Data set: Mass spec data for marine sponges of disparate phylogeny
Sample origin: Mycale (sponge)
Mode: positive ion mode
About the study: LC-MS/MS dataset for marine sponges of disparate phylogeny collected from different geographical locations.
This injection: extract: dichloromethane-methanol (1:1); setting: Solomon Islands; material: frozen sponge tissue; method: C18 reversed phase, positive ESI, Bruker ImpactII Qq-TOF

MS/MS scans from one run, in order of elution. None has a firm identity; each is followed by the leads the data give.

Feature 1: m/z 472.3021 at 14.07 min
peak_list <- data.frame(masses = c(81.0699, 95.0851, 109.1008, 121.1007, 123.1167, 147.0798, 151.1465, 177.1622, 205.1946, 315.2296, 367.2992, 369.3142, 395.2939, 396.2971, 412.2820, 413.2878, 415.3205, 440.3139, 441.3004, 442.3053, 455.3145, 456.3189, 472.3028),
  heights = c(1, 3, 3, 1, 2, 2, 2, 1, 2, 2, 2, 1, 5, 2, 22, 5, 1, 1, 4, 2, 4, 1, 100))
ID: C26H43NNaO5+; most likely C26H43NO5 as [M+Na]+. No structure assigned. A better scan would help confirm this. Confidence 0.83.
Peak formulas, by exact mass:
- 81.0699 C6H9+
- 95.0851 C7H11+
- 109.1008 C8H13+
- 147.0798 C10H11O+
- 369.3142 C24H42NaO+
- 395.2939 C25H40NaO2+
- 412.2820 C24H39NNaO3+
- 472.3028 precursor

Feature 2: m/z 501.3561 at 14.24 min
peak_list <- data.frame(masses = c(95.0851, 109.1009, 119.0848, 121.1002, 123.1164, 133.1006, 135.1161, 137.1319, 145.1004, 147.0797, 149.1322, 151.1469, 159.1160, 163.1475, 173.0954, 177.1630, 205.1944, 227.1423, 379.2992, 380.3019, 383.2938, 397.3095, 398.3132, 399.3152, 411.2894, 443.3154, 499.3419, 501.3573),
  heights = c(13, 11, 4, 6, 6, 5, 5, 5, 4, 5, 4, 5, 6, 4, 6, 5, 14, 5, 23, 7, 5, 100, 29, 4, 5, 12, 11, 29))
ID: Tentatively CCC1(C)CCCC2(C)C1CCC1(C)C2CC(OC(=O)CC(C)O)C2(C)C3=C(CCC12)C(C)OC3=O or a related isomer (C31H48O5, [M+H]+). Confidence 0.52.
Candidates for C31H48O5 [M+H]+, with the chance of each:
- CCC1(C)CCCC2(C)C1CCC1(C)C2CC(OC(=O)CC(C)O)C2(C)C3=C(CCC12)C(C)OC3=O 28%
- not listed 72%
Peak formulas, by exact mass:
- 95.0851 C7H11+
- 109.1009 C8H13+
- 119.0848 C9H11+
- 133.1006 C10H13+
- 145.1004 C11H13+
- 147.0797 C10H11O+
- 149.1322 C11H17+
- 159.1160 C12H15+
- 163.1475 C12H19+
- 173.0954 C12H13O+
- 177.1630 C13H21+
- 227.1423 C16H19O+
- 379.2992 C27H39O+
- 383.2938 C26H39O2+
- 397.3095 C27H41O2+
- 411.2894 C27H39O3+
- 443.3154 C28H43O4+
- 501.3573 precursor

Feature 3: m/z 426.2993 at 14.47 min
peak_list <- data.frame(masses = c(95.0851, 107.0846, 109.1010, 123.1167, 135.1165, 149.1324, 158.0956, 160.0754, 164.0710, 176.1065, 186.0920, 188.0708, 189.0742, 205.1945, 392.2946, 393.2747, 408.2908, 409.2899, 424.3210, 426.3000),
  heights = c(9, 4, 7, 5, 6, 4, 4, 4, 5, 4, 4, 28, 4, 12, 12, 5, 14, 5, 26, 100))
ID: C27H40NO3+; most likely C27H39NO3 as [M+H]+. No structure assigned. A better scan would help confirm this. Confidence 0.81.
Candidates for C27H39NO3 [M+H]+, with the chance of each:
- Spongidepsin, C#CCCCC1CC(C)CCC(C)CC(C)C(=O)N(C)C(Cc2ccccc2)C(=O)O1 36%
- not listed 64%
Peak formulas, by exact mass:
- 95.0851 C7H11+
- 107.0846 C8H11+
- 109.1010 C8H13+
- 149.1324 C11H17+
- 158.0956 C11H12N+
- 160.0754 C10H10NO+
- 164.0710 C9H10NO2+
- 176.1065 C11H14NO+
- 186.0920 C12H12NO+
- 188.0708 C11H10NO2+
- 408.2908 C27H38NO2+
- 426.3000 precursor

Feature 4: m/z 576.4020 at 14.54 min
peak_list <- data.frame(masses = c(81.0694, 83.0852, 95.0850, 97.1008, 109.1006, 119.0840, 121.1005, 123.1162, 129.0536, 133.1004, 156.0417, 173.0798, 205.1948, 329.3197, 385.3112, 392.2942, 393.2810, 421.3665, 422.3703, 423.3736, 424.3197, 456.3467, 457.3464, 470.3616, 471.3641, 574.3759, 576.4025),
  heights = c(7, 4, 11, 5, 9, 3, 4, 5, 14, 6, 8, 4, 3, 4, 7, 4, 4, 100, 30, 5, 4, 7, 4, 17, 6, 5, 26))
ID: Best ion formula, uncertain: C30H59NO7P+. Confidence 0.61.
Candidates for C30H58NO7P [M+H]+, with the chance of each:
- CCCCCCCC=CCC=CCCCCCCCCCCCC(=O)OCC(O)COP(=O)(O)OCCNC (in silico) 11%
- not listed 89%
Peak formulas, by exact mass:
- 81.0694 C6H9+
- 83.0852 C6H11+
- 95.0850 C7H11+
- 97.1008 C7H13+
- 109.1006 C8H13+
- 129.0536 C6H9O3+
- 133.1004 C10H13+
- 156.0417 C3H11NO4P+
- 329.3197 C24H41+
- 421.3665 C27H49O3+
- 576.4025 precursor

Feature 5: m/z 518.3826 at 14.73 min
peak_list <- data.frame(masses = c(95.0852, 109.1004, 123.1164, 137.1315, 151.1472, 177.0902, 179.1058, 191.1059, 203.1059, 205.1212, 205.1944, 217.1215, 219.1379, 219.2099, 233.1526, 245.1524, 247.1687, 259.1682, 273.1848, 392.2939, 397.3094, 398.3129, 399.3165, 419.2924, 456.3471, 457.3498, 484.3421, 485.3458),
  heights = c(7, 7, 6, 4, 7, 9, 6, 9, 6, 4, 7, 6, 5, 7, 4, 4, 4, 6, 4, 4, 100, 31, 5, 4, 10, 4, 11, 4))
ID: Tentatively CCC1(C)CCCC2(C)C1CCC1(C)C2CC(OC(=O)CC(C)O)C2(C)C3=C(CCC12)C(C)OC3=O or a related isomer (C31H48O5, [M+NH4]+). Confidence 0.51.
Candidates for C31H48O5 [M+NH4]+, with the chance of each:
- CCC1(C)CCCC2(C)C1CCC1(C)C2CC(OC(=O)CC(C)O)C2(C)C3=C(CCC12)C(C)OC3=O 36%
- not listed 64%
Peak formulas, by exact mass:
- 95.0852 C7H11+
- 109.1004 C8H13+
- 177.0902 C11H13O2+
- 179.1058 C11H15O2+
- 191.1059 C12H15O2+
- 203.1059 C13H15O2+
- 217.1215 C14H17O2+
- 219.1379 C14H19O2+
- 219.2099 C16H27+
- 233.1526 C15H21O2+
- 247.1687 C16H23O2+
- 259.1682 C17H23O2+
- 397.3094 C27H41O2+
- 419.2924 C29H39O2+
- 456.3471 C29H46NO3+
- 484.3421 C30H46NO4+

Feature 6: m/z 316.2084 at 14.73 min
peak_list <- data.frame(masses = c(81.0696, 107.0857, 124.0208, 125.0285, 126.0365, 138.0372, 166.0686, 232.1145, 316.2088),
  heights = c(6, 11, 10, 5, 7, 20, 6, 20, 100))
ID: Best ion formula, uncertain: C20H30NS+. Confidence 0.51.
Peak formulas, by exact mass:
- 81.0696 C6H9+
- 107.0857 C8H11+
- 124.0208 C6H6NS+
- 126.0365 C6H8NS+
- 138.0372 C7H8NS+
- 166.0686 C9H12NS+
- 232.1145 C14H18NS+
- 316.2088 precursor

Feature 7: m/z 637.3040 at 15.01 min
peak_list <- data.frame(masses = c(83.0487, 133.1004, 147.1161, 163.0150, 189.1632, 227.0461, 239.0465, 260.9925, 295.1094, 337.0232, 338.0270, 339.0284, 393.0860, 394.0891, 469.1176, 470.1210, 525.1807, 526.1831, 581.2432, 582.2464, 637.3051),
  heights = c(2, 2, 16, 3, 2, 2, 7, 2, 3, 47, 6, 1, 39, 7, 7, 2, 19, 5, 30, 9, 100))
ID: Best ion formula, uncertain: C33H51O8P2+. Confidence 0.58.
Candidates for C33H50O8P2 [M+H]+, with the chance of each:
- CC(C)(C)c1ccc(OP2(=O)OCC3(CO2)COP(=O)(Oc2ccc(C(C)(C)C)cc2C(C)(C)C)OC3)c(C(C)(C)C)c1 47%
- not listed 53%
Peak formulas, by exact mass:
- 83.0487 C5H7O+
- 147.1161 C11H15+
- 163.0150 C5H8O4P+
- 189.1632 C14H21+
- 393.0860 C15H23O8P2+
- 469.1176 C21H27O8P2+
- 525.1807 C25H35O8P2+
- 581.2432 C29H43O8P2+
- 637.3051 precursor

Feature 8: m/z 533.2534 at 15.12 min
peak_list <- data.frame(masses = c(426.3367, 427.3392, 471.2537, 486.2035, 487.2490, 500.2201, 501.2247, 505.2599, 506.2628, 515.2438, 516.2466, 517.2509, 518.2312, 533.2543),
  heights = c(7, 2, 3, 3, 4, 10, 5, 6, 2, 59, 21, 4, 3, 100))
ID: Best ion formula, uncertain: C33H33N4O3+. Confidence 0.60.
Peak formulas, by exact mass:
- 471.2537 C32H31N4+
- 487.2490 C32H31N4O+
- 505.2599 C32H33N4O2+
- 515.2438 C33H31N4O2+
- 533.2543 precursor
